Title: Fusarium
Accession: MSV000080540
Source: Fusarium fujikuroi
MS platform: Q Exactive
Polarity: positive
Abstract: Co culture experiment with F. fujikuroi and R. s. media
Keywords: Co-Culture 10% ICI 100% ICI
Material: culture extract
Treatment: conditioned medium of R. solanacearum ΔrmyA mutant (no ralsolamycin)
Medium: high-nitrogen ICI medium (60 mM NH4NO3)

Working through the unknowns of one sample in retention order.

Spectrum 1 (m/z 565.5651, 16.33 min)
    89.0606 | 0.05
    133.0865 | 0.02
    281.2953 | 0.22 <C18H37N2+>
    282.2790 | 0.99 <C18H36NO+>
    283.2824 | 0.18
    299.3060 | 0.23 <C18H39N2O+>
    300.3097 | 0.05
    309.3269 | 0.20 <C20H41N2+>
    310.3102 | 1.00 <C20H40NO+>
    311.3140 | 0.21
    327.3372 | 0.19 <C20H43N2O+>
    328.3407 | 0.04
Interpretation: Likely N-[2-(hexadecanoylamino)ethyl]octadecanamide, CCCCCCCCCCCCCCCCCC(=O)NCCNC(=O)CCCCCCCCCCCCCCC or a close isomer (C36H72N2O2, [M+H]+). Confidence 0.73.
Chance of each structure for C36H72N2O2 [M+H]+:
- N-[2-(hexadecanoylamino)ethyl]octadecanamide, CCCCCCCCCCCCCCCCCC(=O)NCCNC(=O)CCCCCCCCCCCCCCC: 0.73
- something else: 0.27

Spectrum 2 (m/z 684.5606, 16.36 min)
    57.0347 | 0.13 <C3H5O+>
    57.0710 | 0.87 <C4H9+>
    59.0503 | 0.36 <C3H7O+>
    60.0566 | 0.10
    69.0710 | 0.11 <C5H9+>
    71.0866 | 1.00 <C5H11+>
    73.0658 | 0.20 <C4H9O+>
    83.0864 | 0.13 <C6H11+>
    85.1020 | 0.70 <C6H13+>
    87.0450 | 0.20 <C4H7O2+>
    89.0606 | 0.85
    91.0550 | 0.08 <C7H7+>
    97.1020 | 0.19 <C7H13+>
    99.1175 | 0.14 <C7H15+>
    105.0707 | 0.07 <C8H9+>
    111.1173 | 0.08 <C8H15+>
    113.1333 | 0.11 <C8H17+>
    117.0916 | 0.26 <C6H13O2+>
    119.0860 | 0.94 <C9H11+>
    133.0864 | 0.18
    596.3936 | 0.21
    597.3878 | 0.09
Interpretation: Likely formula C36H74O10 ([M+NH4]+, ion C36H78NO10+). Confidence 0.99.
Chance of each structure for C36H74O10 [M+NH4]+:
- CCCCCCCCCCCCOCC(C)OCC(C)OCC(C)OCC(C)OCC(C)OCC(C)OCCOCCOCCO: 0.23
- CCCCCCCCCCCCCCCCCCOCCOCCOCCOCCOCCOCCOCCOCCOCCO: 0.06
- CCCCCCCCCCCCCCOCC(C)OCC(C)OCC(C)OCC(C)OCCOCCOCCOCCOCCO: 0.04
- something else: 0.67

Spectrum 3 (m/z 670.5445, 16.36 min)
    57.0711 | 0.37 <C4H9+>
    59.0503 | 0.27 <C3H7O+>
    69.0711 | 0.07 <C5H9+>
    71.0866 | 0.48 <C5H11+>
    73.0293 | 0.10 <C3H5O2+>
    73.0658 | 0.17 <C4H9O+>
    83.0862 | 0.09 <C6H11+>
    85.1021 | 0.38 <C6H13+>
    87.0449 | 0.50 <C4H7O2+>
    89.0606 | 1.00
    97.1018 | 0.12 <C7H13+>
    100.1128 | 0.12
    105.0705 | 0.21 <C8H9+>
    109.1017 | 0.06 <C8H13+>
    111.1173 | 0.04 <C8H15+>
    117.0920 | 0.12 <C6H13O2+>
    133.0864 | 0.17
    134.1181 | 0.15
    177.1126 | 0.08
    189.1120 | 0.07 <C9H17O4+>
    227.1272 | 0.07
    459.3238 | 0.07
Interpretation: Likely formula C35H72O10 ([M+NH4]+, ion C35H76NO10+). Class: Organooxygen compounds. Confidence 0.93.
Chance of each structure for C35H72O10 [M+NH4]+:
- CCCCCCCCCCCCOCC(C)OCC(C)OCC(C)OCC(C)OCC(C)OCCOCCOCCOCCO: 0.07
- CCCCCCCCCCCCOCCOCCOCCOCCOCCOCCOCCOCCOCCOCCCCC: 0.07
- CCCCCCCCCCCCOCCOCCOCCOCCOC(C)COC(C)COC(C)COC(C)COC(C)CO: 0.05
- CCCCCCCCCCCCOCCOCCOCCOCCOCCOCCOCCOCCOCCOCC(C)CC: 0.05
- something else: 0.76

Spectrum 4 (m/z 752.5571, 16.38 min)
    57.0710 | 0.22 <C4H9+>
    67.0553 | 0.39 <C5H7+>
    69.0346 | 0.25 <C4H5O+>
    69.0710 | 0.34 <C5H9+>
    71.0866 | 0.28 <C5H11+>
    73.0294 | 0.64 <C3H5O2+>
    79.0552 | 0.22 <C6H7+>
    81.0708 | 0.41 <C6H9+>
    83.0865 | 0.27 <C6H11+>
    85.1020 | 0.21 <C6H13+>
    93.0707 | 0.29 <C7H9+>
    95.0864 | 0.46 <C7H11+>
    97.0657 | 0.25 <C6H9O+>
    97.1020 | 0.23 <C7H13+>
    107.0862 | 0.23 <C8H11+>
    109.1018 | 0.26 <C8H13+>
    120.9666 | 1.00
    121.1018 | 0.29 <C9H13+>
    135.1172 | 0.26 <C10H15+>
    164.0085 | 0.89 <C2H8NNaO4P+>
    307.2999 | 0.37
    709.5148 | 0.20 <C39H75NaO7P+ (loss of C2H5N)>
Interpretation: Ion formula probably C41H80NNaO7P+. Class: Glycerophospholipids. This scan alone may not settle the call. Confidence 0.87.

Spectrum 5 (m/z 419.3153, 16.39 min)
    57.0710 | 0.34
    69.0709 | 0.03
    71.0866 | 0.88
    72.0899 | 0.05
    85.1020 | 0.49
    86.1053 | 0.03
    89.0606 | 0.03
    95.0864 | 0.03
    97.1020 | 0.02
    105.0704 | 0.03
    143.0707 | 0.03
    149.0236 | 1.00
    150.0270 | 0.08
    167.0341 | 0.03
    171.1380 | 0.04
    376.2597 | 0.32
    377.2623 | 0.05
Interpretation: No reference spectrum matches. Candidate ion formulas, none certain: C26H43O4+ (score 0.75, explains 76%). Assuming C26H43O4+: assigned ions: 171.1380 C10H19O2+, 149.0236 C8H5O3+, 85.1020 C6H13+, 71.0866 C5H11+, 57.0710 C4H9+.

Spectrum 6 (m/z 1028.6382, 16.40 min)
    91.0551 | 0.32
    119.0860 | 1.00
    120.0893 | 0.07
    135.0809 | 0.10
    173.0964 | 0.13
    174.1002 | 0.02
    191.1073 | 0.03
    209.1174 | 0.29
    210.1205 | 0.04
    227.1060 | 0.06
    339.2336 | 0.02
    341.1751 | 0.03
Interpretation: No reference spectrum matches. No confident formula. By mass alone: 119.0860 C9H11+, 91.0551 C7H7+. Commonly read as 91.0551 (benzyl or tropylium), though other structures fit.

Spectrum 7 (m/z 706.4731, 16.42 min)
    57.0710 | 0.14 <C4H9+>
    69.0708 | 0.04 <C5H9+>
    71.0866 | 0.30 <C5H11+>
    73.0294 | 1.00 <C3H5O2+>
    83.0864 | 0.05 <C6H11+>
    85.1020 | 0.19 <C6H13+>
    87.0449 | 0.10 <C4H7O2+>
    89.0606 | 0.24 <C4H9O2+>
    100.1129 | 0.09
    115.0394 | 0.52 <C5H7O3+>
    121.0653 | 0.11 <C8H9O+>
    133.0865 | 0.12 <C6H13O3+>
    143.0706 | 0.06
    147.0806 | 0.08 <C10H11O+>
    149.0964 | 0.05 <C10H13O+>
    165.0911 | 0.07 <C10H13O2+>
    247.2057 | 0.21 <C17H27O+>
    291.2321 | 0.20 <C19H31O2+>
    292.2362 | 0.05
    313.2743 | 0.11 <C19H37O3+>
    335.2360 | 0.05
    353.2467 | 0.06 <C24H33O2+>
Interpretation: Likely formula C36H64O12 ([M+NH4]+, ion C36H68NO12+). Confidence 0.87.
Chance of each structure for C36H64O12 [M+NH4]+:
- CCCCCCCCCc1ccc(OCCOCCOCCOCCOCCOCCOCCOCCOCCOCCOC=O)cc1 (in silico): 0.15
- CCCCCCCCCc1ccc(OCCOCCOCCOCCOCCOCCOCCOCCOCCOCC(=O)OC)cc1: 0.08
- CCCCCCCCCc1ccc(OCCOCCOCCOCCOCCOCCOCCOCCOCCOCCC(=O)O)cc1: 0.07
- something else: 0.70

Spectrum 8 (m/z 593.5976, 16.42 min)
    59.0503 | 0.04
    59.0614 | 0.03
    60.0567 | 0.15
    71.0865 | 0.02
    73.0295 | 0.09 <C3H5O2+>
    73.0658 | 0.02
    87.0448 | 0.03
    89.0605 | 0.07
    100.1130 | 0.05 <C6H14N+>
    105.0705 | 0.03
    115.0756 | 0.03
    133.0859 | 0.03
    282.2793 | 0.02
    309.3269 | 0.23 <C20H41N2+>
    310.3102 | 1.00 <C20H40NO+>
    311.3141 | 0.22
    327.3371 | 0.20 <C20H43N2O+>
    328.3404 | 0.05
    335.2372 | 0.03
    353.2482 | 0.05
    357.2776 | 0.04
    371.2587 | 0.08
Interpretation: Likely CCCCCCCCCCCCCCCCCC(=O)NCCNC(=O)CCCCCCCCCCCCCCCCC or a close isomer (C38H76N2O2, [M+H]+). Class: Fatty Acyls. Confidence 0.72.
Chance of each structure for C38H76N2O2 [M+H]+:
- CCCCCCCCCCCCCCCCCC(=O)NCCNC(=O)CCCCCCCCCCCCCCCCC: 0.72
- something else: 0.28

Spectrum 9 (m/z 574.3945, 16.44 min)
    57.0710 | 0.13 <C4H9+>
    59.0501 | 0.09 <C3H7O+>
    71.0866 | 0.41 <C5H11+>
    73.0294 | 1.00 <C3H5O2+>
    73.0657 | 0.08 <C4H9O+>
    85.1019 | 0.26 <C6H13+>
    86.0609 | 0.09
    87.0449 | 0.17 <C4H7O2+>
    89.0605 | 0.48 <C4H9O2+>
    95.0862 | 0.09 <C7H11+>
    100.1128 | 0.27
    105.0705 | 0.17 <C8H9+>
    115.0394 | 0.42 <C5H7O3+>
    115.0758 | 0.10 <C6H11O2+>
    121.0653 | 0.24 <C8H9O+>
    133.0864 | 0.37 <C6H13O3+>
    143.0705 | 0.09
    165.0916 | 0.23 <C10H13O2+>
    209.1172 | 0.08 <C12H17O3+>
    247.2059 | 0.22 <C17H27O+>
    291.2323 | 0.25 <C19H31O2+>
    484.3423 | 0.09 <C30H46NO4+ (loss of H10O5)>
Interpretation: Ion formula probably C30H56NO9+. Confidence 0.88.

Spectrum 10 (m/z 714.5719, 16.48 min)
    57.0710 | 0.64 <C4H9+>
    59.0502 | 0.39 <C3H7O+>
    71.0866 | 0.78 <C5H11+>
    73.0656 | 0.21 <C4H9O+>
    83.0863 | 0.17 <C6H11+>
    85.1020 | 0.47 <C6H13+>
    87.0450 | 0.30 <C4H7O2+>
    89.0606 | 0.98
    97.1021 | 0.16 <C7H13+>
    100.1129 | 0.19
    101.0604 | 0.12 <C5H9O2+>
    111.1173 | 0.17 <C8H15+>
    117.0914 | 0.23 <C6H13O2+>
    119.0861 | 0.14 <C9H11+>
    133.0863 | 0.31
    135.0809 | 0.25 <C9H11O+>
    167.0259 | 0.56
    173.0964 | 0.14 <C12H13O+>
    185.0368 | 0.22
    189.0915 | 0.17 <C12H13O2+>
    227.0835 | 1.00
    229.0800 | 0.17
Interpretation: Likely formula C37H76O11 ([M+NH4]+, ion C37H80NO11+). Confidence 0.92.
Chance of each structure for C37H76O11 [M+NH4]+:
- CCCCCCCCCCCCCCCCCOCCOCCOCCOCCOCCOCCOCCOCCOCCOCCO: 0.10
- something else: 0.90

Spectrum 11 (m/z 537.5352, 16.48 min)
    281.2953 | 0.22 <C18H37N2+>
    282.2789 | 1.00 <C18H36NO+>
    283.2826 | 0.21
    299.3059 | 0.23 <C18H39N2O+>
    300.3094 | 0.05
Interpretation: Tentatively N-[2-(hexadecanoylamino)ethyl]hexadecanamide, CCCCCCCCCCCCCCCC(=O)NCCNC(=O)CCCCCCCCCCCCCCC or a related isomer (C34H68N2O2, [M+H]+). Class: Fatty Acyls. Confidence 0.68.
Chance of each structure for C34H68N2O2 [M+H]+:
- N-[2-(hexadecanoylamino)ethyl]hexadecanamide, CCCCCCCCCCCCCCCC(=O)NCCNC(=O)CCCCCCCCCCCCCCC: 0.68
- something else: 0.32

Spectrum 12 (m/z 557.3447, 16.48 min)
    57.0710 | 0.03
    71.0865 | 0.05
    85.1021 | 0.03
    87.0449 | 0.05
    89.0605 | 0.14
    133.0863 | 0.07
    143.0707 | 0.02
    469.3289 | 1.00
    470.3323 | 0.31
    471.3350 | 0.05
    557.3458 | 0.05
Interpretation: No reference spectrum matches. Candidate ion formulas, none certain: C28H49N2O9+ (score 0.08, explains 100%). By mass alone: 89.0605 C4H9O2+, 87.0449 C4H7O2+.

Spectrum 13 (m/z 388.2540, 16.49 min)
    57.0709 | 0.05 <C4H9+>
    69.0709 | 0.08 <C5H9+>
    71.0864 | 0.05 <C5H11+>
    73.0657 | 0.05 <C4H9O+>
    81.0708 | 0.04 <C6H9+>
    83.0862 | 0.05 <C6H11+>
    87.0449 | 0.08 <C4H7O2+>
    89.0606 | 1.00 <C4H9O2+>
    90.0640 | 0.04
    95.0863 | 0.07 <C7H11+>
    97.1020 | 0.05 <C7H13+>
    100.1127 | 0.05
    107.0497 | 0.05 <C7H7O+>
    109.1019 | 0.07 <C8H13+>
    119.0861 | 0.02
    121.1018 | 0.02
    133.0865 | 0.58 <C6H13O3+>
    134.0898 | 0.02
    163.1478 | 0.02
    177.1127 | 0.15 <C8H17O4+>
    265.2527 | 0.05
    388.2540 | 0.02 <C16H38NO9+ (precursor)>
Interpretation: Likely Octaethylene glycol, OCCOCCOCCOCCOCCOCCOCCOCCO or a close isomer (C16H34O9, [M+NH4]+). Confidence 0.88.
Chance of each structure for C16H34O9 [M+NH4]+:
- Octaethylene glycol, OCCOCCOCCOCCOCCOCCOCCOCCO: 0.43
- something else: 0.57

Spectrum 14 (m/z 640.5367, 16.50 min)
    57.0710 | 0.28 <C4H9+>
    59.0503 | 0.32 <C3H7O+>
    69.0708 | 0.08 <C5H9+>
    71.0866 | 0.48 <C5H11+>
    73.0658 | 0.13 <C4H9O+>
    85.1020 | 0.33 <C6H13+>
    87.0449 | 0.18 <C4H7O2+>
    89.0606 | 1.00
    97.1018 | 0.06 <C7H13+>
    100.1129 | 0.07
    105.0706 | 0.09 <C8H9+>
    117.0915 | 0.13 <C6H13O2+>
    131.1068 | 0.09 <C7H15O2+>
    133.0865 | 0.06
    143.0706 | 0.11
    335.2376 | 0.08
    336.2402 | 0.06 <C16H34NO6+>
    353.2482 | 0.12
    354.2508 | 0.09 <C16H36NO7+>
    371.2607 | 0.07
    372.2617 | 0.06
    376.2588 | 0.12
Interpretation: Likely formula C34H70O9 ([M+NH4]+, ion C34H74NO9+). Confidence 0.93.
Chance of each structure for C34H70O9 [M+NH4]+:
- CCCCCCCCCCCCCCCCCCOCCOCCOCCOCCOCCOCCOCCOCCO: 0.07
- CCCCCCCCCCCCCOCC(C)OCC(C)OCC(C)OCC(C)OCC(C)OCCOCCOCCO: 0.05
- CCCCCCCCCCCCCCOCC(C)OCC(C)OCC(C)OCC(C)OCCOCCOCCOCCO: 0.04
- CCCCCCCCCCCCOCC(C)OCC(C)OCC(C)OCC(C)OCC(C)OCC(C)OCCOCCO: 0.04
- something else: 0.80

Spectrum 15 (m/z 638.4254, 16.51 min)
    57.0711 | 0.27 <C4H9+>
    59.0503 | 0.32 <C3H7O+>
    71.0866 | 0.37 <C5H11+>
    73.0295 | 0.17 <C3H5O2+>
    73.0658 | 0.19 <C4H9O+>
    85.1021 | 0.30 <C6H13+>
    87.0450 | 0.18 <C4H7O2+>
    89.0606 | 0.85
    100.1129 | 0.63 <C6H14N+>
    143.0708 | 0.72
    281.2950 | 0.33
    282.2786 | 0.96 <C18H36NO+>
    283.2844 | 0.25
    299.3059 | 0.53
    300.3094 | 0.17
    335.2370 | 0.52 <C24H31O+>
    353.2477 | 1.00
    354.2510 | 0.26
    371.2584 | 0.48 <C24H35O3+>
    376.2595 | 0.34
    425.3018 | 0.17
    513.3217 | 0.27
Interpretation: Ion formula probably C35H60NO9+. This spectrum alone may not be enough to confirm it. Confidence 0.61.

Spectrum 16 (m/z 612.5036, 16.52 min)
    57.0710 | 0.35 <C4H9+>
    59.0503 | 0.23 <C3H7O+>
    69.0709 | 0.10 <C5H9+>
    71.0866 | 0.48 <C5H11+>
    73.0296 | 0.09 <C3H5O2+>
    73.0658 | 0.15 <C4H9O+>
    74.0975 | 0.09
    83.0863 | 0.10 <C6H11+>
    85.1021 | 0.40 <C6H13+>
    87.0449 | 0.41 <C4H7O2+>
    89.0606 | 1.00
    97.1023 | 0.09 <C7H13+>
    100.1129 | 0.13
    115.0399 | 0.08 <C5H7O3+>
    115.0761 | 0.07 <C6H11O2+>
    117.0918 | 0.11 <C6H13O2+>
    133.0865 | 0.12
    177.1118 | 0.10
    282.2785 | 0.16 <C18H36NO+>
    310.3119 | 0.09 <C20H40NO+>
    376.2599 | 0.23
    524.3719 | 0.14
Interpretation: Tentatively CCCCCCCCCCCCCCCCOCCOCCOCCOCCOCCOCCOCCOCCO or a related isomer (C32H66O9, [M+NH4]+). Class: Organooxygen compounds. Confidence 0.52.
Chance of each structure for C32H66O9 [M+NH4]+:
- CCCCCCCCCCCCCCCCOCCOCCOCCOCCOCCOCCOCCOCCO: 0.24
- CCCCCCCCCCCCCCOCC(C)OCC(C)OCCOCCOCCOCCOCCOCCO: 0.08
- CCCCCCCCCCCCCCCOCC(C)OCCOCCOCCOCCOCCOCCOCCO: 0.03
- something else: 0.65

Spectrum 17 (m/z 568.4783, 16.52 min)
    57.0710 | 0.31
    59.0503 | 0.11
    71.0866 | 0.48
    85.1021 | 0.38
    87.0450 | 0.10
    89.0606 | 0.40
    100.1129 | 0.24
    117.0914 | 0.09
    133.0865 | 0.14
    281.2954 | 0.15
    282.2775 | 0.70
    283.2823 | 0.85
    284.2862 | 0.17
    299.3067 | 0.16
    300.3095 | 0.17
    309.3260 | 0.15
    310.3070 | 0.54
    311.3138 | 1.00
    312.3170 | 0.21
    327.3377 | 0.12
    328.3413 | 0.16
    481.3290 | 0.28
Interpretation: Ion formula probably C30H66NO8+. Much of the strong signal is not assigned to this ion.

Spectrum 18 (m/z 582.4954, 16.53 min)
    57.0710 | 0.34 <C4H9+>
    59.0503 | 0.23 <C3H7O+>
    71.0866 | 0.41 <C5H11+>
    73.0294 | 0.16 <C3H5O2+>
    73.0658 | 0.13 <C4H9O+>
    85.1020 | 0.30 <C6H13+>
    87.0449 | 0.18 <C4H7O2+>
    89.0606 | 1.00
    115.0394 | 0.14 <C5H7O3+>
    119.0860 | 0.12 <C9H11+>
    133.0864 | 0.19
    227.2005 | 0.14 <C14H27O2+>
    281.2952 | 0.19
    282.2786 | 0.48 <C18H36NO+>
    299.3072 | 0.26
    335.2371 | 0.28
    353.2475 | 0.37
    354.2507 | 0.13
    425.3039 | 0.31
    426.3078 | 0.14
    440.3233 | 0.16 <C21H46NO8+ (loss of C10H22)>
    443.3167 | 0.29
Interpretation: Ion formula probably C31H68NO8+. Confidence 0.90.

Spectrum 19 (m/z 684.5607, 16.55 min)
    57.0710 | 0.30 <C4H9+>
    59.0502 | 0.13 <C3H7O+>
    69.0710 | 0.04 <C5H9+>
    71.0865 | 0.33 <C5H11+>
    73.0659 | 0.09 <C4H9O+>
    83.0866 | 0.05 <C6H11+>
    85.1020 | 0.24 <C6H13+>
    87.0449 | 0.07 <C4H7O2+>
    89.0606 | 0.30
    91.0548 | 0.09 <C7H7+>
    97.1020 | 0.06 <C7H13+>
    99.1177 | 0.05 <C7H15+>
    100.1128 | 0.03
    111.1173 | 0.03
    113.1328 | 0.03
    117.0915 | 0.08 <C6H13O2+>
    119.0860 | 1.00 <C9H11+>
    120.0895 | 0.09
    133.0865 | 0.07
    143.1070 | 0.03
    596.3910 | 0.08
    597.3992 | 0.03
Interpretation: Likely formula C36H74O10 ([M+NH4]+, ion C36H78NO10+). Class: Organooxygen compounds. Confidence 0.97.
Chance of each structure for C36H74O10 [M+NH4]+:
- CCCCCCCCCCCCOCC(C)OCC(C)OCC(C)OCC(C)OCC(C)OCC(C)OCCOCCOCCO: 0.23
- CCCCCCCCCCCCCCCCCCOCCOCCOCCOCCOCCOCCOCCOCCOCCO: 0.06
- CCCCCCCCCCCCCCOCC(C)OCC(C)OCC(C)OCC(C)OCCOCCOCCOCCOCCO: 0.04
- something else: 0.67

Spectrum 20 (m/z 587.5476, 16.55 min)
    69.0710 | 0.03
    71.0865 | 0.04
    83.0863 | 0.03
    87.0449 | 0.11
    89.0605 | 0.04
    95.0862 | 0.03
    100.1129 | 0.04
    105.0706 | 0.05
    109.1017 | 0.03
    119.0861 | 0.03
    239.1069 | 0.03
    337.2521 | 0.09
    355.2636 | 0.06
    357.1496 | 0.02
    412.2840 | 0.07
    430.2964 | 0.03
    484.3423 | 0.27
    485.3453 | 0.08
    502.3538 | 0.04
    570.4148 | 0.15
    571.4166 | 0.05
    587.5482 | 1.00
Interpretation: Ion formula probably C36H72N2NaO2+. Another ion of the same compound would help confirm this.

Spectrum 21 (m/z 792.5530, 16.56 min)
    57.0710 | 0.56 <C4H9+>
    67.0553 | 0.53 <C5H7+>
    71.0866 | 0.87 <C5H11+>
    73.0295 | 0.77 <C3H5O2+>
    79.0552 | 0.46 <C6H7+>
    81.0708 | 0.71 <C6H9+>
    83.0864 | 0.33 <C6H11+>
    85.1020 | 0.58 <C6H13+>
    91.0551 | 0.58 <C7H7+>
    93.0707 | 0.54 <C7H9+>
    95.0864 | 0.84 <C7H11+>
    97.1020 | 0.36 <C7H13+>
    105.0706 | 0.34 <C8H9+>
    109.1018 | 0.40 <C8H13+>
    115.0394 | 0.41 <C5H7O3+>
    117.0704 | 0.28 <C9H9+>
    119.0860 | 0.40 <C9H11+>
    131.0860 | 0.34 <C10H11+>
    184.0737 | 0.92 <C5H15NO4P+>
    341.3050 | 0.32 <C21H41O3+>
    651.5345 | 1.00
    652.5391 | 0.50
Interpretation: The ion is C45H79NO8P+. Class: Glycerophospholipids. Confidence 0.99.

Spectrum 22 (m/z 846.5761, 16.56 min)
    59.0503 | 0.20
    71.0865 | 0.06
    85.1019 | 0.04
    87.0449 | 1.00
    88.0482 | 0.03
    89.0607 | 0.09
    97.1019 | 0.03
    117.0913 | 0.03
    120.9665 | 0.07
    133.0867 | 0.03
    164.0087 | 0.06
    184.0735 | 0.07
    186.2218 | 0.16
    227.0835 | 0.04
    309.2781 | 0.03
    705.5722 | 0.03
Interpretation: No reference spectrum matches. No confident formula. By mass alone: 89.0607 C4H9O2+, 87.0449 C4H7O2+, 71.0865 C5H11+, 59.0503 C3H7O+.
